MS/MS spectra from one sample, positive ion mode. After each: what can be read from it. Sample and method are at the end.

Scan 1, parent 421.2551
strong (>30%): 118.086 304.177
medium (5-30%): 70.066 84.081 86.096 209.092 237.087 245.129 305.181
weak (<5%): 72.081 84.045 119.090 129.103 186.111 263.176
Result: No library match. Formula: undetermined. Small ions: 118.086 C5H12NO2+, 86.096 C5H12N+, 84.081 C5H10N+. It comes off at 1.0 min.

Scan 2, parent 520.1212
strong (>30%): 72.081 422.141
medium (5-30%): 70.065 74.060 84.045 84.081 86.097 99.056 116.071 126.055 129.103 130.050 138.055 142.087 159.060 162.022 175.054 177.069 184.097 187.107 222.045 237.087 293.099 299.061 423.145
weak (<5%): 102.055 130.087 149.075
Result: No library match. Formula: undetermined. Small ions: 86.097 C5H12N+, 72.081 C4H10N+, 70.065 C4H8N+. It comes off at 1.5 min.

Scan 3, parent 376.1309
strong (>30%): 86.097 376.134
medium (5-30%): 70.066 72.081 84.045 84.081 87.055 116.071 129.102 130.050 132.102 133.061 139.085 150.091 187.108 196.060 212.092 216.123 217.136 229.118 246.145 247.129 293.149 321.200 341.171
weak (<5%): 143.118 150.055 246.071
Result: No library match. Formula: undetermined. Small ions: 86.097 C5H12N+, 72.081 C4H10N+, 70.066 C4H8N+. It comes off at 0.8 min.

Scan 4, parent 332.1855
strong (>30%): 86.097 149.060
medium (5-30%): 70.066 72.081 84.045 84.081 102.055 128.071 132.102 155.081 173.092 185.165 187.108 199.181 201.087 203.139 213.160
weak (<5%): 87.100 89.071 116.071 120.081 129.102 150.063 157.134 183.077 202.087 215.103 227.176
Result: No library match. Formula: undetermined. Small ions: 86.097 C5H12N+, 84.081 C5H10N+, 72.081 C4H10N+. It comes off at 1.1 min.

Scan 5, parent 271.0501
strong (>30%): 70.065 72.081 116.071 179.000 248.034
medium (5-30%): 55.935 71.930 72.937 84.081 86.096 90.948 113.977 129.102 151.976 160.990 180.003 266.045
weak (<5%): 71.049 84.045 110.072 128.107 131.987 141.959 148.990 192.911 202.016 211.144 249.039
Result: Reads as iron adduct ion (FeC10H17NO4+). Confidence 0.55. It comes off at 1.2 min.

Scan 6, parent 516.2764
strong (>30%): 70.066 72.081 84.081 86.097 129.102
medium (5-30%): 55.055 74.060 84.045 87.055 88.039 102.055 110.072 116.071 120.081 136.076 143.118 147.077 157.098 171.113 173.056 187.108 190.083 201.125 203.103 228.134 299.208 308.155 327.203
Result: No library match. Formula: undetermined. Small ions: 86.097 C5H12N+, 72.081 C4H10N+, 70.066 C4H8N+. It comes off at 1.7 min.

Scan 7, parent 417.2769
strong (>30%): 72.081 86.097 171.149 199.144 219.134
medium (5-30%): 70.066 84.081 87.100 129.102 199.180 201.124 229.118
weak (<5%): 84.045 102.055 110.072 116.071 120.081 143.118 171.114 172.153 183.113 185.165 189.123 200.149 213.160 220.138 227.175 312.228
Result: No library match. Candidate ion formulas, none certain: C21H41N2O4S+ 0.12. Small ions: 86.097 C5H12N+, 72.081 C4H10N+, 70.066 C4H8N+. It comes off at 1.7 min.

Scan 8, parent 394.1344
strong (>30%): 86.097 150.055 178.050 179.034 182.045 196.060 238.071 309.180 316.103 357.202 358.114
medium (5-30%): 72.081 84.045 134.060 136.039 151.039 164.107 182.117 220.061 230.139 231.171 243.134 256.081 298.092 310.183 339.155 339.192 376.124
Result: Fragments: 196.060 C9H10NO4+, 182.045 C8H8NO4+, 179.034 C9H7O4+, 178.050 C9H8NO3+. Likely formula C15H23NO11 ([M+H]+, ion C15H24NO11+). Confidence 0.99. It comes off at 0.9 min.
Candidates for C15H23NO11 [M+H]+, with the chance of each: CC(=O)NC1C(O)CC(O)(C(=O)O)OC1C(OC(C)=O)C(O)COC(C)=O 23%; CC(=O)NC1C(O)CC(O)(C(=O)O)OC1C(O)C(COC(C)=O)OC(C)=O 6%; CC(=O)OCC(O)C(O)C1OC(O)(C(=O)O)C(C(C)=O)C(OC(C)=O)C1N 4%; CC(=O)NC(C(O)CC(=O)C(=O)O)C(O)C(O)C(COC(C)=O)OC(C)=O 4%; CC(=O)NC(C(O)CC(=O)C(=O)O)C(O)C(OC(C)=O)C(O)COC(C)=O 4%; other 59%

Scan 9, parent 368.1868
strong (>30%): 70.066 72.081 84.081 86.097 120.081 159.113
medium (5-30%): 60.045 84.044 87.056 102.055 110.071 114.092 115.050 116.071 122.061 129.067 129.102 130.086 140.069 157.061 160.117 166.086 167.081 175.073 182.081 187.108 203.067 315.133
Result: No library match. Formula: undetermined. Small ions: 120.081 C8H10N+, 84.081 C5H10N+, 72.081 C4H10N+. It comes off at 1.2 min.

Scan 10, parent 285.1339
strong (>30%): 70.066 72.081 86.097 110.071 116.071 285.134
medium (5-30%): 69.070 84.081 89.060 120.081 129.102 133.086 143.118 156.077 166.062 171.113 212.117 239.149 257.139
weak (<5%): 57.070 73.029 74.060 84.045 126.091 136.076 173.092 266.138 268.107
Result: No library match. Candidate ion formulas, none certain: C15H17N4O2+ 0.81. The first would be C15H16N4O2 as [M+H]+. Neutral losses: CO to 257.139. Small ions: 116.071 C5H10NO2+, 86.097 C5H12N+, 70.066 C4H8N+. It comes off at 1.0 min.

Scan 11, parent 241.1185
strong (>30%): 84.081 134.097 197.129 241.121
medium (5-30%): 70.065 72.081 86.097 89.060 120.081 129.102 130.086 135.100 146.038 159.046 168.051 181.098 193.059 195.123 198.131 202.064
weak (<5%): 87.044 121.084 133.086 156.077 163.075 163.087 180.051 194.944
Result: Likely formula C11H16N2O4 ([M+H]+, ion C11H17N2O4+). This scan alone may not settle the call. Confidence 0.84. It comes off at 1.5 min.
Candidates for C11H16N2O4 [M+H]+, with the chance of each: NC(CCCCn1cccc1C(=O)O)C(=O)O (in silico) 11%; other 89%

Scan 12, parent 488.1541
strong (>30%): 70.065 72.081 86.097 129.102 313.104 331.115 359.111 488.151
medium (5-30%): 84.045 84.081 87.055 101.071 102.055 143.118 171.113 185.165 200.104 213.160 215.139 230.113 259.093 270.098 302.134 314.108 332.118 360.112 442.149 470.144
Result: Best ion formula, uncertain: C20H22N7O8+. Confidence 0.59. It comes off at 1.1 min.

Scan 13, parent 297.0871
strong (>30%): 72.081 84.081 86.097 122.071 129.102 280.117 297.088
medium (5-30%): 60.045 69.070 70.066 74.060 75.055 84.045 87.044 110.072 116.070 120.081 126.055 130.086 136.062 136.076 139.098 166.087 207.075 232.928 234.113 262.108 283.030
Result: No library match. Formula: undetermined. Small ions: 86.097 C5H12N+, 84.081 C5H10N+, 72.081 C4H10N+. It comes off at 0.9 min.

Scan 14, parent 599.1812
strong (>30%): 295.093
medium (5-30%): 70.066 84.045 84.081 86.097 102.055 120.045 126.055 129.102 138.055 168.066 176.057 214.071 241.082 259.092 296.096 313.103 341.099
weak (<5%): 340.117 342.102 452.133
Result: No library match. Formula: undetermined. Small ions: 86.097 C5H12N+, 84.045 C4H6NO+, 70.066 C4H8N+. It comes off at 1.6 min.

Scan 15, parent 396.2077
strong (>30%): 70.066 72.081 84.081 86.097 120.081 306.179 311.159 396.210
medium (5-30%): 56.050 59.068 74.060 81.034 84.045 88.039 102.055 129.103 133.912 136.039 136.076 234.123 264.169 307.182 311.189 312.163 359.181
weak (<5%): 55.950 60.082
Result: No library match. Formula: undetermined. Small ions: 120.081 C8H10N+, 86.097 C5H12N+, 70.066 C4H8N+. It comes off at 0.8 min.

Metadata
Organism: Mus musculus
Instrument: Q Exactive
Method: C18 UHPLC, Q Exactive, positive mode
Material: feces
Strain: C57BL/6N
Title: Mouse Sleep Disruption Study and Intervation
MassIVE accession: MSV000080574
